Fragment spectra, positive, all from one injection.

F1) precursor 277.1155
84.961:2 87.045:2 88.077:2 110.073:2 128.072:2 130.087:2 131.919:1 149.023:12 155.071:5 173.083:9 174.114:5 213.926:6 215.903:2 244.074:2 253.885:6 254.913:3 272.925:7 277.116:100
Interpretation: Tentatively Cc1ccc(NC(=O)OCCOCCO)cc1N or a related isomer (C12H18N2O4, [M+Na]+). This ion alone may not settle the call. Eluted at 1.4 min.
Fragment ions: 87.045 C4H7O2+; 130.087 C6H12NO2+; 149.023 C8H5O3+; 173.083 C11H11NO+•; 174.114 C8H16NO3+; 277.116 C12H18N2NaO4+ (precursor)

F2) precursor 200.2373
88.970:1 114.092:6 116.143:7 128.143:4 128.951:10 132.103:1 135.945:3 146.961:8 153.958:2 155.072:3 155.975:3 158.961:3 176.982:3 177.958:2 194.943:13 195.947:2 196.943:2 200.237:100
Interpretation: Ion formula probably C13H30N+. A better scan would help confirm this. Eluted at 1.5 min.

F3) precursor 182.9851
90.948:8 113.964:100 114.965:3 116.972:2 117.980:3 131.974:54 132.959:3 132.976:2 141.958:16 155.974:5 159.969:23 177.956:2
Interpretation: Likely inorganic or metal-containing ion. Eluted at 1.5 min.

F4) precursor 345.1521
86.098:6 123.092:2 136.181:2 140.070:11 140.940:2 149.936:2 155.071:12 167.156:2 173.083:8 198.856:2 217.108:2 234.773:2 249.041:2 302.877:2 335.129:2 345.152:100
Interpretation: Low-mass fragments fit 123.092 C7H11N2+. No confident formula. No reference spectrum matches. Eluted at 1.5 min.

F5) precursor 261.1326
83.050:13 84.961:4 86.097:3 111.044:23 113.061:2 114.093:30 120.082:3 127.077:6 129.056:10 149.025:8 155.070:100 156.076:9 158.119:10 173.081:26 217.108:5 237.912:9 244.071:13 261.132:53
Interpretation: Probably not a sample metabolite as such: magnesium adduct ion, MgC12H19N3O2+. Eluted at 1.4 min.

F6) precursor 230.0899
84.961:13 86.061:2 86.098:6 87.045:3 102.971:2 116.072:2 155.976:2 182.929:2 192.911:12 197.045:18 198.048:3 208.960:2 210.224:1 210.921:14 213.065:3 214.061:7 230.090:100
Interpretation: The ion is C10H13N3NaO2+. This ion alone may not settle the call. Eluted at 1.5 min.

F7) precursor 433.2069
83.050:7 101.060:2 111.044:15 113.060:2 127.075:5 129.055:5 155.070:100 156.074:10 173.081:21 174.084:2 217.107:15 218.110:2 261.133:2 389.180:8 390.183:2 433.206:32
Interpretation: [M+H]+ of C20H32O10; best candidate, uncertain: 1,4,7,14,17,20-hexaoxacyclohexacosane-8,13,21,26-tetrone, O=C1CCCCC(=O)OCCOCCOC(=O)CCCCC(=O)OCCOCCO1. Eluted at 1.5 min.
Fragment ions: 83.050 C5H7O+; 111.044 C6H7O2+; 127.075 C7H11O2+; 129.055 C6H9O3+; 173.081 C8H13O4+; 217.107 C10H17O5+; 389.180 C18H29O9+ (C2H4O lost); 433.206 C20H33O10+ (precursor)
Chance of each structure for C20H32O10 [M+H]+: 1,4,7,14,17,20-hexaoxacyclohexacosane-8,13,21,26-tetrone, O=C1CCCCC(=O)OCCOCCOC(=O)CCCCC(=O)OCCOCCO1, p=0.67; other, p=0.33

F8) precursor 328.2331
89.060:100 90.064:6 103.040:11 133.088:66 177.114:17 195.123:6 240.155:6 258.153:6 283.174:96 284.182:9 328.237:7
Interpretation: C14H34NO7+; most likely C14H30O7 as [M+NH4]+. No structure assigned. A better scan would help confirm this. Eluted at 1.4 min.
Fragment ions: 89.060 C4H9O2+; 103.040 C4H7O3+; 195.123 C8H19O5+; 283.174 C12H27O7+ (C2H7N lost); 328.237 C14H34NO7+ (precursor)
Chance of each structure for C14H30O7 [M+NH4]+: CCOCCOCCOCCOCCOCCOCCO, p=0.31; CCC(O)COCCOCCOCCOCCOCCO, p=0.03; other, p=0.66

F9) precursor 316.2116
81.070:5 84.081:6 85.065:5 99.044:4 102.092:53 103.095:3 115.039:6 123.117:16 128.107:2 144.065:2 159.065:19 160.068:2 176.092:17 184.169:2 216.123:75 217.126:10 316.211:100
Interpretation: [M+H]+ of C16H29NO5; best candidate, uncertain: COC(=O)CCC(=O)OCCN1C(C)(C)CC(O)CC1(C)C. Eluted at 1.4 min.
Fragment ions: 81.070 C6H9+; 84.081 C5H10N+; 85.065 C5H9O+; 99.044 C5H7O2+; 102.092 C5H12NO+; 115.039 C5H7O3+; 123.117 C9H15+; 159.065 C7H11O4+; 176.092 C7H14NO4+; 216.123 C10H18NO4+; 316.211 C16H30NO5+ (precursor)
Chance of each structure for C16H29NO5 [M+H]+: COC(=O)CCC(=O)OCCN1C(C)(C)CC(O)CC1(C)C, p=0.64; C=C(CC(=O)OC)OOCCN1C(C)(C)CC(O)CC1(C)C, p=0.06; COC(=O)CCC(=O)OCCN1C(C)(C)CCC(O)C1(C)C, p=0.03; other, p=0.27

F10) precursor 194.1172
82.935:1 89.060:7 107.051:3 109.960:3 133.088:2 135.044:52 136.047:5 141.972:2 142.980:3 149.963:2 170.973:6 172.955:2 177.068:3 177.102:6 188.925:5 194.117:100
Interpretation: The ion is C11H16NO2+. A better scan would help confirm this. Eluted at 1.5 min.
Fragment ions: 135.044 C8H7O2+ (C3H9N lost); 194.117 C11H16NO2+ (precursor)

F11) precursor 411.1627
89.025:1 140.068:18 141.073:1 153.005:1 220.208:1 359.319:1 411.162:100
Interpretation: The ion is C18H28NaO9+. This ion alone may not settle the call. Eluted at 1.5 min.

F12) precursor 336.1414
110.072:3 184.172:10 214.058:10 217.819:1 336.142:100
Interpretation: Ion formula probably C16H19N5NaO2+. A better scan would help confirm this. Eluted at 1.5 min.
Fragment ions: 214.058 C9H9N3NaO2+; 336.142 C16H19N5NaO2+ (precursor)

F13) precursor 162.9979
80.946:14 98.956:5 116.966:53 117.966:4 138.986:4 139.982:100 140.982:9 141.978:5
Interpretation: Likely inorganic or metal-containing ion. Eluted at 1.4 min.

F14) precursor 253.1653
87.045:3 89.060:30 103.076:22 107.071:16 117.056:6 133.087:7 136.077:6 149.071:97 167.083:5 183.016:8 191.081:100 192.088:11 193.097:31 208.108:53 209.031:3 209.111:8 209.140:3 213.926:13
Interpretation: Ion formula probably C11H25O6+. A better scan would help confirm this. Some main peaks are unassigned, so the spectrum may be mixed. Eluted at 1.4 min.

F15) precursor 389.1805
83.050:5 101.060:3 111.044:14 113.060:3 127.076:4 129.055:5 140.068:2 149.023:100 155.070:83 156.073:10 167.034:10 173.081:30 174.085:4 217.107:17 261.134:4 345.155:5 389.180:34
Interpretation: [M+H]+ of C18H28O9; best candidate, uncertain: 1,4,7,14,17-pentaoxacyclotricosane-8,13,18,23-tetrone, O=C1CCCCC(=O)OCCOC(=O)CCCCC(=O)OCCOCCO1. Eluted at 1.5 min.
Fragment ions: 83.050 C5H7O+; 111.044 C6H7O2+; 127.076 C7H11O2+; 129.055 C6H9O3+; 149.023 C8H5O3+; 167.034 C8H7O4+; 173.081 C8H13O4+; 217.107 C10H17O5+; 345.155 C16H25O8+ (C2H4O lost); 389.180 C18H29O9+ (precursor)
Chance of each structure for C18H28O9 [M+H]+: 1,4,7,14,17-pentaoxacyclotricosane-8,13,18,23-tetrone, O=C1CCCCC(=O)OCCOC(=O)CCCCC(=O)OCCOCCO1, p=0.65; other, p=0.35

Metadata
Source: Homo sapiens
MS platform: Q Exactive
Study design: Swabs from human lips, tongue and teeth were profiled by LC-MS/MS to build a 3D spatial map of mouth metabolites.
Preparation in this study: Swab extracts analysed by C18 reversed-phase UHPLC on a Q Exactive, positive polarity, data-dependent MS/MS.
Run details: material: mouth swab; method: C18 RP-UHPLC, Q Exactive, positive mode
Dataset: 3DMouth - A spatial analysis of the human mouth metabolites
Tags: Human, Swab, Mouth, Teeth
